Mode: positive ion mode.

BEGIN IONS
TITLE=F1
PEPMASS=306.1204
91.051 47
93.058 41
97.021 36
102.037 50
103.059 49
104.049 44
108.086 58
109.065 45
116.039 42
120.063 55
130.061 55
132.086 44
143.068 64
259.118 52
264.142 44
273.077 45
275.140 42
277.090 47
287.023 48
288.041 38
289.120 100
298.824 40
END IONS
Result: Ion formula C16H17N3NaO2+; adduct and structure open. Another ion of the same compound would help confirm this. RT = 560 s

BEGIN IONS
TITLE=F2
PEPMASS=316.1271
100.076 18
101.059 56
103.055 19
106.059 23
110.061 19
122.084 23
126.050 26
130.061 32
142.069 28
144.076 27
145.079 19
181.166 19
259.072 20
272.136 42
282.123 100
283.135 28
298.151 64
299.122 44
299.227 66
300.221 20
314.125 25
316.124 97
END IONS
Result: Neutral losses: CO2 to 272.136. Fragments with one fitting formula: 110.061 C6H8NO+. RT = 562 s

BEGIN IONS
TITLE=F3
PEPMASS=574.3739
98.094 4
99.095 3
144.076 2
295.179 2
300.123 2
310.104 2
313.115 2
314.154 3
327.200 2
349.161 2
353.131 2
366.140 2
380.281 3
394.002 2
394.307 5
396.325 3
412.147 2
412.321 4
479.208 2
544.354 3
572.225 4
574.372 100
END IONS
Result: Best ion formula, uncertain: C33H52NO7+. A better scan would help confirm this. RT = 573 s

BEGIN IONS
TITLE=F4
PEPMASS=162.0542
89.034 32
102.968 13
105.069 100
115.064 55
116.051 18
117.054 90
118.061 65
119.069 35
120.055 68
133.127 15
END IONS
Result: Best ion formula, uncertain: C9H8NO2+. A better scan would help confirm this. Some main peaks are unassigned, so the spectrum may be mixed. RT = 575 s

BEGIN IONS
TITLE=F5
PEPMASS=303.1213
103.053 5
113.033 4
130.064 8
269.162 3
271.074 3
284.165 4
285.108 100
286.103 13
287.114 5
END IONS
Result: Neutral losses: H2O to 285.108. Candidate ion formulas, none certain: C11H20N4O4P+ (score 0.12, explains 58%). RT = 601 s

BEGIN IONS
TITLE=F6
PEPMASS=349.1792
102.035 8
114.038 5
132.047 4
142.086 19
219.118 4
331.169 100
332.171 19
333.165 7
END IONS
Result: Best ion formula, uncertain: C15H29N2O5S+. RT = 625 s.
Assigned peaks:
- 331.169: C15H27N2O4S+ (loss of H2O)
- 142.086: C7H12NO2+
- 114.038: C5H8NS+

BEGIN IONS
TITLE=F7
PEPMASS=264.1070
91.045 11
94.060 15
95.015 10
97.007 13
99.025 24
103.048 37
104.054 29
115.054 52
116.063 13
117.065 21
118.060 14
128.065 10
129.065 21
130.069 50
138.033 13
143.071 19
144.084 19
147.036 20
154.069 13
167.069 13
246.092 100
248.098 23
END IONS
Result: Candidate ion formulas, none certain: C14H18NO2S+ (score 0.11, explains 58%). RT = 634 s

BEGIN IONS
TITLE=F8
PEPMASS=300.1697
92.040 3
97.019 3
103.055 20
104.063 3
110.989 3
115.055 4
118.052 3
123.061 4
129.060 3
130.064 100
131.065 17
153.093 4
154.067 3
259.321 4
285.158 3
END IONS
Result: Best ion formula, uncertain: C17H22N3O2+. Class: Indoles and derivatives. RT = 642 s.
Assigned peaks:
- 130.064: C9H8N+
- 103.055: C8H7+

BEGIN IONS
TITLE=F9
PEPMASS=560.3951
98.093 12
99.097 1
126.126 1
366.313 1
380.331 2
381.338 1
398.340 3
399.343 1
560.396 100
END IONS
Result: Best ion formula, uncertain: C33H54NO6+. RT = 645 s

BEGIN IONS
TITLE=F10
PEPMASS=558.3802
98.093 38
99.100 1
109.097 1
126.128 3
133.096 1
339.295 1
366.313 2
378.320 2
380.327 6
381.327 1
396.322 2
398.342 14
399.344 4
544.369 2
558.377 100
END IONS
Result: Likely formula C33H51NO6 ([M+H]+, ion C33H52NO6+). RT = 657 s

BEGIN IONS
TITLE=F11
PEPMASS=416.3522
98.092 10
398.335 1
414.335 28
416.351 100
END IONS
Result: Ion formula C27H46NO2+; adduct and structure open. RT = 659 s

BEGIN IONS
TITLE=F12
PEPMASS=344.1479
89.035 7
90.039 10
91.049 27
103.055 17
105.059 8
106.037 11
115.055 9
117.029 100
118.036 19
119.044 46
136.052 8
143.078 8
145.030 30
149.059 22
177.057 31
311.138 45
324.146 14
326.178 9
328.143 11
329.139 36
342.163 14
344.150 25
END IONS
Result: Best ion formula, uncertain: C19H22NO5+. Some main peaks are unassigned, so the spectrum may be mixed. RT = 660 s

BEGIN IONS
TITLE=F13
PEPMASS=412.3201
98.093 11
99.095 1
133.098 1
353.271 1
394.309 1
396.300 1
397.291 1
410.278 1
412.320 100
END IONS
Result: Ion formula C27H42NO2+; adduct and structure open. RT = 671 s

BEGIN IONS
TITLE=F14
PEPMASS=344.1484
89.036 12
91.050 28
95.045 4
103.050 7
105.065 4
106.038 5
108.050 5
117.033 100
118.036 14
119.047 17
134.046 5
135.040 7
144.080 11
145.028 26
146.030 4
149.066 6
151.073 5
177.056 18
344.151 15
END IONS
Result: Likely formula C19H21NO5 ([M+H]+, ion C19H22NO5+). A better scan would help confirm this. RT = 689 s.
Assigned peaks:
- 344.151: C19H22NO5+ (precursor)
- 151.073: C9H11O2+
- 145.028: C9H5O2+
- 144.080: C10H10N+
- 134.046: C4H8NO4+
- 119.047: C8H7O+
- 117.033: C8H5O+
Ranked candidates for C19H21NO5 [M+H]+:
- COc1cc(C=CC(=O)NCCc2ccc(O)c(CO)c2)ccc1O: 4%
- COc1cc(C=CC(=O)NCC(OC)c2ccc(O)cc2)ccc1O: 4%
- n-feruloyl-3-methoxytyramine, COc1cc(C=CC(=O)NCCc2ccc(O)c(OC)c2)ccc1O: 3%
- none of these: 89%

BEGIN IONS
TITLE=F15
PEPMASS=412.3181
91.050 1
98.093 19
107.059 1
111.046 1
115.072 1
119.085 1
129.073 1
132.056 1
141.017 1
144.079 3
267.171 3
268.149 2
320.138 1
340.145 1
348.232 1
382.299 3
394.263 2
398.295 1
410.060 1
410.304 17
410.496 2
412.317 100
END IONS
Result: Ion formula C27H42NO2+; adduct and structure open. A better scan would help confirm this. RT = 706 s

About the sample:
Source: Bacillus
Acquired on: micrOTOF-Q II
This injection: method: C18 reverse phase, ESI positive, micrOTOF-Q II; material: bacterial culture extract; insecticidal activity class: C; extract: ethyl acetate; medium: A1 liquid medium; setting: marine, Antarctica
Study: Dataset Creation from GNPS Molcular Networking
Tags: Marine, Bacteria
